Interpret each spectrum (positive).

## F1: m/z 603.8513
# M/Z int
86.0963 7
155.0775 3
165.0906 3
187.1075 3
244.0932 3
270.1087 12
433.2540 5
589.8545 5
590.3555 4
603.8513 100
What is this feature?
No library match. Formula: undetermined. Small ions: 86.0963 C5H12N+. Often a marker: 86.0963 (leucine or isoleucine immonium); isomers are possible. Retention 230 s.

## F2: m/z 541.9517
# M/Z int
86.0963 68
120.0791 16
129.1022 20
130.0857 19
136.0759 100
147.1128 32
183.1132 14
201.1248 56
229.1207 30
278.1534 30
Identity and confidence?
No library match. Formula: undetermined. Small ions: 147.1128 C6H15N2O2+, 136.0759 C8H10NO+, 130.0857 C6H12NO2+, 86.0963 C5H12N+. Often a marker: 136.0759 (tyrosine immonium), 86.0963 (leucine or isoleucine immonium); isomers are possible. Retention 231 s.

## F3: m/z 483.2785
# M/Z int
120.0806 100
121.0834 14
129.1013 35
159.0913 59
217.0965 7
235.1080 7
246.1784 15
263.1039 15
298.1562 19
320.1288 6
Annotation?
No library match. Formula: undetermined. Small ions: 159.0913 C10H11N2+. Often a marker: 159.0913 (tryptophan immonium); isomers are possible. Retention 233 s.

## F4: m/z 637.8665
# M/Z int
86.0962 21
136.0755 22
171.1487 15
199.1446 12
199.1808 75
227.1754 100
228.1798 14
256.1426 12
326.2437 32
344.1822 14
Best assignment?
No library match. Formula: undetermined. Small ions: 171.1487 C9H19N2O+, 136.0755 C8H10NO+, 86.0962 C5H12N+. Often a marker: 136.0755 (tyrosine immonium), 86.0962 (leucine or isoleucine immonium); isomers are possible. Retention 234 s.

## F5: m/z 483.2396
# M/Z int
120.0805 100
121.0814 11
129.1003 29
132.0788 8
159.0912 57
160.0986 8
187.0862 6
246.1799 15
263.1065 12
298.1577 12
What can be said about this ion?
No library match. Formula: undetermined. Small ions: 159.0912 C10H11N2+. Often a marker: 159.0912 (tryptophan immonium); isomers are possible. Retention 234 s.

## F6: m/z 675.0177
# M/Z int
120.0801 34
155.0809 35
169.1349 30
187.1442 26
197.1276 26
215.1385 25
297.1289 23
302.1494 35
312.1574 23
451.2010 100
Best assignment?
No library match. Formula: undetermined. Small ions: 155.0809 C7H11N2O2+. Retention 234 s.

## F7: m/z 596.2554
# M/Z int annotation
126.0217 10 C2H8NO3S+
208.0633 9 C7H14NO4S+
227.1432 11 C16H19O+
319.2405 13 C24H31+
337.2527 46 C24H33O+
338.2569 11
462.2675 100 C22H40NO9+ loss of C4H6OS2
463.2715 30
464.2711 8
480.2795 8
Annotation?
[M+H]+ of C26H45NO10S2; a weak lead is 3-Sulfocholyltaurine, CC(CCC(=O)NCCS(=O)(=O)O)C1CCC2C3C(O)CC4CC(OS(=O)(=O)O)CCC4(C)C3CC(O)C12C or something close to it. Estimated probability 0.53. Retention 238 s.
Candidates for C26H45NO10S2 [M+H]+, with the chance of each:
  3-Sulfocholyltaurine, CC(CCC(=O)NCCS(=O)(=O)O)C1CCC2C3C(O)CC4CC(OS(=O)(=O)O)CCC4(C)C3CC(O)C12C: 0.40
  CC(CCC(=O)NCCS(=O)(=O)O)C1CCC2C3C(OS(=O)(=O)O)CC4CC(O)CCC4(C)C3CC(O)C12C: 0.13
  CC(CCC(=O)NCCS(=O)(=O)O)C1CCC2C3C(OS(=O)(=O)O)C(O)C4CC(O)CCC4(C)C3CCC12C: 0.06
  something else: 0.41

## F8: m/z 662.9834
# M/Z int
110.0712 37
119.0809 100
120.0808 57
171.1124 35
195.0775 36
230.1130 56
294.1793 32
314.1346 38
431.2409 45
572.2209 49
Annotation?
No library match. Formula: undetermined. Small ions: 171.1124 C8H15N2O2+, 119.0809 C4H11N2O2+, 110.0712 C5H8N3+. Often a marker: 110.0712 (histidine immonium); isomers are possible. Retention 239 s.

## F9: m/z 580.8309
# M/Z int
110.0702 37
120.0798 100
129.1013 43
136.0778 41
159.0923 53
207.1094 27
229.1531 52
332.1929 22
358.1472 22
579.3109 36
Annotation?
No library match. Formula: undetermined. Retention 241 s.

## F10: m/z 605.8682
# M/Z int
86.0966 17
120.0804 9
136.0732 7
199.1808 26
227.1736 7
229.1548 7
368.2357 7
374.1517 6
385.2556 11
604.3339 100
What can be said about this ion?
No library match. Formula: undetermined. Small ions: 86.0966 C5H12N+. Often a marker: 86.0966 (leucine or isoleucine immonium); isomers are possible. Retention 244 s.

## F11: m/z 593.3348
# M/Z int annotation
343.1654 95 C19H23N2O4+
344.1722 100 C19H24N2O4+•
345.1758 18
466.2300 4
467.2410 3
468.2492 20 C26H34N3O5+ loss of C7H11NO
469.2551 16 C26H35N3O5+•
470.2597 4
591.3176 10
593.3342 31 C33H45N4O6+ precursor
Best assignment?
C33H45N4O6+; most likely C33H44N4O6 as [M+H]+. No structure assigned. Estimated probability 0.88. Retention 249 s.
Candidates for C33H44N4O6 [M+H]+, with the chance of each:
  CCC1=C(C)C(=O)NC1CC1=NC(=Cc2[nH]c(CC3NC(=O)C(CC)C3C)c(C)c2CCC(=O)O)C(CCC(=O)O)=C1C (in silico): 0.12
  CCC=C(C)C(Cc1[nH]c(C=C2N=C(CC3NC(=O)C(C)=C3CC)C(C)=C2CCC(=O)O)c(CCC(=O)O)c1C)NC=O: 0.04
  something else: 0.84

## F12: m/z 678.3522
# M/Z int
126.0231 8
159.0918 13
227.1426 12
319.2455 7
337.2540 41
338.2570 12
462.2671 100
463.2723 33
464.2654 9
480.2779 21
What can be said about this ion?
Ion formula C32H56NO12S+; adduct and structure open. Retention 251 s.

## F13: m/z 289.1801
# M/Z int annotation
135.0815 18
151.0751 100 C9H11O2+ loss of C9H14O
175.0744 13 C11H11O2+ loss of C7H14O
176.0828 21 C11H12O2+•
177.0916 40 C11H13O2+ loss of C7H12O
189.0908 21 C12H13O2+ loss of C6H12O
190.0992 21 C12H14O2+•
191.1078 89
203.1055 23 C13H15O2+ loss of C5H10O
256.1465 15
Which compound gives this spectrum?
C18H25O3+; most likely C18H24O3 as [M+H]+. No structure assigned. Estimated probability 0.87. Retention 273 s.

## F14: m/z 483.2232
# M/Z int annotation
151.0749 100 C9H11O2+
152.0782 12
175.0768 10
191.1069 16 C12H15O2+
192.1101 4
203.1062 4
217.0877 6
271.1693 6 C18H23O2+
289.1807 12
291.0863 5 C15H15O6+ loss of C9H20O4
What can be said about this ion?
C24H35O10+; most likely C24H34O10 as [M+H]+. No structure assigned. This scan alone may not settle the call. Estimated probability 0.77. Retention 274 s.

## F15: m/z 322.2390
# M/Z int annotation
122.0571 6
123.0686 10 C7H9NO+•
136.0752 5 C8H10NO+ loss of C11H22O2
179.1301 10 C11H17NO+•
192.1378 7 C12H18NO+ loss of C7H14O2
262.2204 13
290.2112 45 C18H28NO2+ loss of CH4O
291.2146 12
304.2299 4
322.2370 100 C19H32NO3+ precursor
What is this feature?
C19H32NO3+; most likely C19H31NO3 as [M+H]+. No structure assigned. This scan alone may not settle the call. Estimated probability 0.85. Retention 290 s.
Candidates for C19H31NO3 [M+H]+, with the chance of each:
  Penicolinate D, COC(=O)c1ccc(CCCCCCCCCCC(C)O)cn1: 0.08
  CCCCCCCCC1CCC(O)c2[nH]c(C)c(OC)c(=O)c21: 0.03
  something else: 0.89

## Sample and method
Sample origin: Mus musculus
Acquired on: impact
Method: C18 RP-UHPLC, Bruker Maxis Impact, positive mode LC-MS/MS
